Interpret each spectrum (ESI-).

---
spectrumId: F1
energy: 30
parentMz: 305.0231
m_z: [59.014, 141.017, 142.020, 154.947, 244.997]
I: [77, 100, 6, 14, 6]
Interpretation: Reads as salt cluster ion (C8H12O8Na3-). Confidence 0.97. Retention 0.8 min.

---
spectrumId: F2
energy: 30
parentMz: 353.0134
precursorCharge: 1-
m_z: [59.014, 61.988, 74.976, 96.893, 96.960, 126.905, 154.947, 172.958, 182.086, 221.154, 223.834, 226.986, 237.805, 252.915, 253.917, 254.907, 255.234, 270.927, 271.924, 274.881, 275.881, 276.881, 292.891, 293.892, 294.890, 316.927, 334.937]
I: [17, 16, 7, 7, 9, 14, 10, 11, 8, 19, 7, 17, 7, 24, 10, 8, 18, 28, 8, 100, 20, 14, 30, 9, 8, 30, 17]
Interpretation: Likely inorganic or metal-containing ion. Confidence 0.80. Retention 0.8 min.

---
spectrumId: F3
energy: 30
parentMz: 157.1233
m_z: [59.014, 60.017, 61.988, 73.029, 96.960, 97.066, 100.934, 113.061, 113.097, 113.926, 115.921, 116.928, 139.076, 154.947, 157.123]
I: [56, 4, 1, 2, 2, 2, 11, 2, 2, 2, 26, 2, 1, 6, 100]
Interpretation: C9H17O2-; most likely C9H18O2 as [M-H]-. No structure assigned. Confidence 0.75. Retention 0.8 min.
Peaks:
157.123 C9H17O2- (precursor)
113.061 C6H9O2- (C3H8 lost)
59.014 C2H3O2- (C7H14 lost)

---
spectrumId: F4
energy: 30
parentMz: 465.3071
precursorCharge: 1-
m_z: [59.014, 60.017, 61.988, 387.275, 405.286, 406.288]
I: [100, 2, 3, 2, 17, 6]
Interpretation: Losses from the precursor: C2H4O2 to 405.286. Candidate ion formulas, none certain: C23H45O9- 0.82. Under C23H45O9-: main product ions: 405.286 C21H41O7-, 59.014 C2H3O2-. Retention 0.8 min.

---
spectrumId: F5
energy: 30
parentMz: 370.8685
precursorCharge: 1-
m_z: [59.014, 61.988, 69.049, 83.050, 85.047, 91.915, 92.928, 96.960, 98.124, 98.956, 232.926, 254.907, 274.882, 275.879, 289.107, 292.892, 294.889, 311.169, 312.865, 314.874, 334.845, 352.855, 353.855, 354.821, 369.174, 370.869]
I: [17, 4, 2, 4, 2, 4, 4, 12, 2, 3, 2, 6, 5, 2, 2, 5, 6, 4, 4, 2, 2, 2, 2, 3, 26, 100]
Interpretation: Reads as salt cluster ion (C2H4N2O10Cl2Na2K-). This scan alone may not settle the call. Confidence 0.77. Retention 0.8 min.

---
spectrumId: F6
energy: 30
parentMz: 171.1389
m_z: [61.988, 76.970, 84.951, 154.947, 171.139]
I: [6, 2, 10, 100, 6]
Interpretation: C10H19O2-; most likely C10H20O2 as [M-H]-. No structure assigned. Some main peaks are unassigned, so the spectrum may be mixed. Retention 0.8 min.

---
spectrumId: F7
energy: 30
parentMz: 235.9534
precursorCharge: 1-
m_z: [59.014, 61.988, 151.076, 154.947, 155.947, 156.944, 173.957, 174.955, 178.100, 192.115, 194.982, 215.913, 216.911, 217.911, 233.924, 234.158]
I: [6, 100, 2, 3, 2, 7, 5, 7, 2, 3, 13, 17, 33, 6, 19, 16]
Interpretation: Likely inorganic or metal-containing ion. Confidence 0.80. Retention 0.9 min.

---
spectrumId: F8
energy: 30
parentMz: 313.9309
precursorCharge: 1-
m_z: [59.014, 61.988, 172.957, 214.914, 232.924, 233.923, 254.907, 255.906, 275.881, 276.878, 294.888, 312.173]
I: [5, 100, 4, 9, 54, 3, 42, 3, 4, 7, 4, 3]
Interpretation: Likely inorganic or metal-containing ion. Confidence 0.80. Retention 0.8 min.

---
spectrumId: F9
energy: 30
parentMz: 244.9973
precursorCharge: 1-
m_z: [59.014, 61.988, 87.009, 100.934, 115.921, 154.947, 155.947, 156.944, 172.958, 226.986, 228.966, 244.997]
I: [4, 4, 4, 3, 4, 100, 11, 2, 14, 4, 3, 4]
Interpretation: Likely inorganic or metal-containing ion. Confidence 0.80. Retention 0.8 min.

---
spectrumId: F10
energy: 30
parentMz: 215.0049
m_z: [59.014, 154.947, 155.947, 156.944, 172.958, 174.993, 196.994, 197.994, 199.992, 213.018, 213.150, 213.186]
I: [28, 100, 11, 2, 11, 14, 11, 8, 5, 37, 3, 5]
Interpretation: Losses from the precursor: H2O to 196.994, C3H6 to 172.958. Retention 0.8 min.

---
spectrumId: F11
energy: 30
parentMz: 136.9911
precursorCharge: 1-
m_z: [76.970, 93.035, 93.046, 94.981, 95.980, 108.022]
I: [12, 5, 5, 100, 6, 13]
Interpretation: Likely inorganic or metal-containing ion. Confidence 0.80. The spectrum may be mixed. Retention 0.9 min.

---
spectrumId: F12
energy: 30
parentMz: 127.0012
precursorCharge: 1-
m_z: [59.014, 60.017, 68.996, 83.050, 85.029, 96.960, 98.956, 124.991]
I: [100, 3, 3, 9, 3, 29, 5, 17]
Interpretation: Low-mass fragments fit 59.014 C2H3O2-. Retention 0.8 min.

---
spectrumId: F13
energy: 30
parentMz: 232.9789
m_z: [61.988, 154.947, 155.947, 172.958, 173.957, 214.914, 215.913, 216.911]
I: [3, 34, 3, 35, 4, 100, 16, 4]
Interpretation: Likely inorganic or metal-containing ion. Confidence 0.80. The spectrum may be mixed. Retention 0.8 min.

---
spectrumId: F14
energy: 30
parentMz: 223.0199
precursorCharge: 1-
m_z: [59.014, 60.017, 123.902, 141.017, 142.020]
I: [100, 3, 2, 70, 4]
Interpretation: Reads as salt cluster ion (C6H9O6Na2-). Confidence 0.97. Retention 0.9 min.

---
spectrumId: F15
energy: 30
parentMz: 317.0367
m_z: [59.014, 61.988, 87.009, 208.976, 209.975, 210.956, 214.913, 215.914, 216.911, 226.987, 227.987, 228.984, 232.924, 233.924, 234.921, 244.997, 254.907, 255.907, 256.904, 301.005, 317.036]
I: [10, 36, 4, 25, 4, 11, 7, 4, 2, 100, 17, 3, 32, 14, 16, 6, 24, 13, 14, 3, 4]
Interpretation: Likely inorganic or metal-containing ion. Confidence 0.80. Retention 0.8 min.

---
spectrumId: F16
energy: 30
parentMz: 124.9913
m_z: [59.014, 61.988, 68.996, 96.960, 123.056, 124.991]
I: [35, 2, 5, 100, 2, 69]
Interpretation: [M-H]- of C2H6O4S, probably Ethyl sulfate, CCOS(=O)(=O)O. Likely class: Organic sulfuric acids and derivatives. Confidence 0.88. Retention 0.8 min.
Peaks:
124.991 C2H5O4S- (precursor)
96.960 HO4S- hydrogen sulfate
59.014 C2H3O2- (H2O2S lost)
Chance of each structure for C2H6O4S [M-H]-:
Ethyl sulfate, CCOS(=O)(=O)O (0.88)
something else (0.12)

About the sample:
Source: Homo sapiens
Acquired on: Thermo Q Exactive Orbitrap
Study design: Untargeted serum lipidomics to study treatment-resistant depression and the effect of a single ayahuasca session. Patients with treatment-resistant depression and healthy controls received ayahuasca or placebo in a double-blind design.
This injection: material: blood serum; clinical group: treatment-resistant depression; treatment: ayahuasca; chromatography: Reversed phase; ACQUITY UPLC BEH C18 (50 x 2.1 mm, 1.7 µm); sample source: Blood serum
Dataset: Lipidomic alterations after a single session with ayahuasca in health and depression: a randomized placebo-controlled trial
